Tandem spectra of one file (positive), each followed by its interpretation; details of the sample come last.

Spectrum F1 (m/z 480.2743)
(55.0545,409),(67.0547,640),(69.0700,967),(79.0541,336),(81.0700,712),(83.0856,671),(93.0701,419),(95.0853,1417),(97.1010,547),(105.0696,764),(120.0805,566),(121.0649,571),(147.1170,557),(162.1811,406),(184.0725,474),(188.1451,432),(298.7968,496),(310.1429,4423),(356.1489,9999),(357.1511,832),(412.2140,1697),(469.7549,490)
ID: Ranked ion formulas (unconfirmed): C29H38NO5+ 0.64. Assuming C29H38NO5+: peaks explained: 356.1489 C20H22NO5+, 310.1429 C19H20NO3+, 147.1170 C11H15+, 121.0649 C8H9O+, 120.0805 C8H10N+, 105.0696 C8H9+, 97.1010 C7H13+, 95.0853 C7H11+, 93.0701 C7H9+, 83.0856 C6H11+, 81.0700 C6H9+, 69.0700 C5H9+, 67.0547 C5H7+, 55.0545 C4H7+. It comes off at 6.6 min.

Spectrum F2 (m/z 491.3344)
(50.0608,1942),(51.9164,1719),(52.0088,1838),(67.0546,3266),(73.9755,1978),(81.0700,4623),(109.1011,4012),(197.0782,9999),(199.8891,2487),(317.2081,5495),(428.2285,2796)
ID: Fragments with one fitting formula: 109.1011 C8H13+, 81.0700 C6H9+, 67.0546 C5H7+. Ranked ion formulas (unconfirmed): C27H48NaO6+ 0.15. It comes off at 6.6 min.

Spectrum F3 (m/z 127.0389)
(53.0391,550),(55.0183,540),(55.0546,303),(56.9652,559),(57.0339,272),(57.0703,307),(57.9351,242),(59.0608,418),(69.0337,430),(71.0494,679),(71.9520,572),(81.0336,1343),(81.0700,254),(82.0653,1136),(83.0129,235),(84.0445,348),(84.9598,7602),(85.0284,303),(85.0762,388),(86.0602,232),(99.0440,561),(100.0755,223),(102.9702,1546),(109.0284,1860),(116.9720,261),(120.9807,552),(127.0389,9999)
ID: Ion formula probably C6H7O3+. It comes off at 6.7 min.

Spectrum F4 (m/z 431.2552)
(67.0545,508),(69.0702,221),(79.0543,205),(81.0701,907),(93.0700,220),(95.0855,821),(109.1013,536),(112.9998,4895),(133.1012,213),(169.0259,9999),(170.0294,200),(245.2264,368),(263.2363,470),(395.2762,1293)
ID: Ranked ion formulas (unconfirmed): C22H40O6P+ 0.74; C24H40KO4+ 0.15; C27H36NaO3+ 0.09. The first would be C22H39O6P as [M+H]+. Assuming C22H40O6P+: assigned ions: 263.2363 C18H31O+, 169.0259 C4H10O5P+, 112.9998 CH6O4P+, 109.1013 C8H13+, 95.0855 C7H11+, 81.0701 C6H9+, 67.0545 C5H7+. It comes off at 6.6 min.

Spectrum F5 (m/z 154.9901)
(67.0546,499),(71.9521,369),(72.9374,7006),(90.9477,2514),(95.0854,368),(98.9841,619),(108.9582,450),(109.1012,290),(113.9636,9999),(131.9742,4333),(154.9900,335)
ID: Likely inorganic or metal-containing ion. It comes off at 6.5 min.

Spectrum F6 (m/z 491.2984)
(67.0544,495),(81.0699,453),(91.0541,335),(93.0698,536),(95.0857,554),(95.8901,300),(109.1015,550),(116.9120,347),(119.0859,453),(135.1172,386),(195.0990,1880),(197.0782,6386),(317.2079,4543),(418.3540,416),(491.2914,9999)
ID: Fragments with one fitting formula: 135.1172 C10H15+, 119.0859 C9H11+, 109.1015 C8H13+, 95.0857 C7H11+, 93.0698 C7H9+, 91.0541 C7H7+, 81.0699 C6H9+, 67.0544 C5H7+. Ranked ion formulas (unconfirmed): C26H44NaO7+ 0.14. It comes off at 6.6 min.

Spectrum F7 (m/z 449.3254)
(55.0548,3203) C4H7+,(57.0339,2962) C3H5O+,(57.0703,4032) C4H9+,(67.0545,3711) C5H7+,(69.0701,3322) C5H9+,(71.0858,4650) C5H11+,(81.0700,7227) C6H9+,(83.0856,1734) C6H11+,(85.1015,1036) C6H13+,(91.0542,944) C7H7+,(93.0699,4046) C7H9+,(95.0855,7105) C7H11+,(97.1012,1753) C7H13+,(98.9841,1833),(99.0802,1465) C6H11O+,(107.0855,1787) C8H11+,(109.1010,4884) C8H13+,(121.1011,1300) C9H13+,(125.0959,1854) C8H13O+,(131.0855,1004) C10H11+,(133.1007,1053) C10H13+,(136.9995,7841),(151.1124,963) C10H15O+,(155.0101,9999),(161.1320,1110) C12H17+,(165.1282,1104) C11H17O+,(173.1336,927),(193.0264,1516),(275.2004,1296) C18H27O2+,(277.2142,1056),(313.2727,5555) C19H37O3+,(315.2318,1041) C21H31O2+,(333.2036,3725),(413.3048,1407) C27H41O3+ (loss of 2 H2O),(424.2914,933),(431.3152,4909) C27H43O4+ (loss of H2O)
ID: Ion formula probably C27H45O5+. A better scan would help confirm this. It comes off at 6.7 min.

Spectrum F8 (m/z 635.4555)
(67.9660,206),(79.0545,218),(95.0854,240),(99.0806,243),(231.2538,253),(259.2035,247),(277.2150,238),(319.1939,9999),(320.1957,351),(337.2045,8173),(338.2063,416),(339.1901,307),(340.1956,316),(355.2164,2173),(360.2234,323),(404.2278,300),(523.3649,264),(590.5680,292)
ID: Ion formula probably C33H64NO10+. The selected precursor is its M+1 isotope peak. It comes off at 6.7 min.

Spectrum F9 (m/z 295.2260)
(55.0547,1754) C4H7+,(57.0703,2340) C4H9+,(67.0545,4316) C5H7+,(68.0579,1622),(69.0702,4592) C5H9+,(70.0735,1516),(79.0543,3393) C6H7+,(81.0336,2881) C5H5O+,(81.0700,5488) C6H9+,(82.0733,2062),(83.0857,2059) C6H11+,(91.0542,1671) C7H7+,(93.0699,4240) C7H9+,(94.0732,2173),(95.0491,3532) C6H7O+,(95.0855,3217) C7H11+,(96.0525,2029),(97.1012,1407) C7H13+,(105.0700,2047) C8H9+,(106.0732,1832),(107.0855,3337) C8H11+,(108.0888,1980),(109.1012,2248) C8H13+,(121.1012,1877) C9H13+,(133.1013,1866) C10H13+,(134.1044,1925),(135.1167,1576) C10H15+,(136.1198,1398),(147.1169,1688) C11H15+,(148.1202,1544),(151.1116,3049) C10H15O+,(152.1150,3711),(161.1326,2071) C12H17+,(162.1359,2381),(278.2191,9999),(279.2250,2942)
ID: Composition C18H31O3+; not identified further. It comes off at 6.7 min.

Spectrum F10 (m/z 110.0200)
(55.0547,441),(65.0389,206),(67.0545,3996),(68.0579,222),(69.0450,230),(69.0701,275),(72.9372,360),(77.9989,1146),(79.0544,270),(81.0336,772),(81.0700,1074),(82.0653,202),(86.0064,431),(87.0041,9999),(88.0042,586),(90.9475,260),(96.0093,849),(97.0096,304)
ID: Unassigned. It comes off at 6.7 min.

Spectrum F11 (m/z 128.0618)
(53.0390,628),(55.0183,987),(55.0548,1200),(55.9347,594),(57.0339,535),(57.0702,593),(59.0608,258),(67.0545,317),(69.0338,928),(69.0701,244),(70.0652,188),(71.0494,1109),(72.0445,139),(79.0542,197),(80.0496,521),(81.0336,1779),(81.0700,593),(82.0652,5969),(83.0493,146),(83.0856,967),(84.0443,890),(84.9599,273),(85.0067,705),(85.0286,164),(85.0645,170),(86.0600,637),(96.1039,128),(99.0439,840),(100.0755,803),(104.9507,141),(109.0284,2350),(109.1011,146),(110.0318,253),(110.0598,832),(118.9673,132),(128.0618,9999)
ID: Fragments with one fitting formula: 67.0545 C5H7+, 53.0390 C4H5+. It comes off at 6.6 min.

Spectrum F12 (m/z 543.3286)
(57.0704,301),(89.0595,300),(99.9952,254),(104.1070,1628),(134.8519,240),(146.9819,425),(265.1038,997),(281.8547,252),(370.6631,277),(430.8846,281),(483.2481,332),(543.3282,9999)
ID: Ion formula probably C30H48NaO7+. A better scan would help confirm this. It comes off at 6.7 min.

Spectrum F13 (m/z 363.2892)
(55.0547,651) C4H7+,(57.0703,5825) C4H9+,(67.0546,777) C5H7+,(69.0702,2639) C5H9+,(71.0857,2048) C5H11+,(79.0543,737) C6H7+,(81.0699,2392) C6H9+,(83.0856,768) C6H11+,(85.0650,4790) C5H9O+,(91.0543,634) C7H7+,(93.0696,563) C7H9+,(95.0852,2329) C7H11+,(97.1011,814) C7H13+,(99.0803,763) C6H11O+,(105.0701,795) C8H9+,(107.0854,1966) C8H11+,(109.0643,563) C7H9O+,(109.1011,2179) C8H13+,(119.0852,858) C9H11+,(123.1166,924) C9H15+,(127.0751,883) C7H11O2+,(131.0858,593) C10H11+,(133.1012,1514) C10H13+,(135.1167,878) C10H15+,(147.1169,1760) C11H15+,(149.1329,525) C11H17+,(161.1326,599) C12H17+,(165.1272,3933) C11H17O+,(177.1279,698) C12H17O+,(207.1745,3894) C14H23O+,(211.0952,669),(226.0214,4130),(261.2213,3257) C18H29O+,(345.2065,818),(345.2784,3994) C23H37O2+ (loss of H2O),(363.2897,9999) precursor
ID: Ion formula probably C23H39O3+. It comes off at 6.6 min.

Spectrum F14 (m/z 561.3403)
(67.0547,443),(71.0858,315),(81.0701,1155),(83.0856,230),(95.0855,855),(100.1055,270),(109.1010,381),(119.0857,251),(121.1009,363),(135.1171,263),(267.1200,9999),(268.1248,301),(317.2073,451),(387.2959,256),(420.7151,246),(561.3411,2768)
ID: Fragments with one fitting formula: 95.0855 C7H11+, 81.0701 C6H9+. It comes off at 6.7 min.

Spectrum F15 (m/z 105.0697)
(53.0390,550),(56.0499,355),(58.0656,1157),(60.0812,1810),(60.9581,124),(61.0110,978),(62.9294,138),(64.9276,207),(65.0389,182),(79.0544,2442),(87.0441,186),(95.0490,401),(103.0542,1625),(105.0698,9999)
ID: Composition C8H9+; not identified further. It comes off at 6.7 min.

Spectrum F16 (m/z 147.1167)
(55.0546,477) C4H7+ (loss of C7H8),(64.9276,1960),(67.0546,892) C5H7+ (loss of C6H8),(79.0542,989) C6H7+ (loss of C5H8),(81.0700,1034) C6H9+ (loss of C5H6),(91.0542,7904) C7H7+ (loss of C4H8),(105.0699,8549) C8H9+ (loss of C3H6),(105.9541,680),(119.0491,2053),(119.0854,6049) C9H11+ (loss of C2H4),(123.9643,9999),(124.0150,777),(129.0700,380),(130.0285,401),(147.1167,8949) precursor
ID: Ion formula probably C11H15+. It comes off at 6.6 min.

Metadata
Source given for the study: C57BL/6N
Acquired on: Q Exactive
This injection: extract: methanol-water (1:1); latitude and longitude as deposited: 42.06 N, 87.67 W; time: necropsy; material: control food; method: C18 reverse phase, positive mode, Q Exactive
Title: ONR Primary - Stool
Keywords: sleep, GNPS, ONR, Stool, Metabolomics
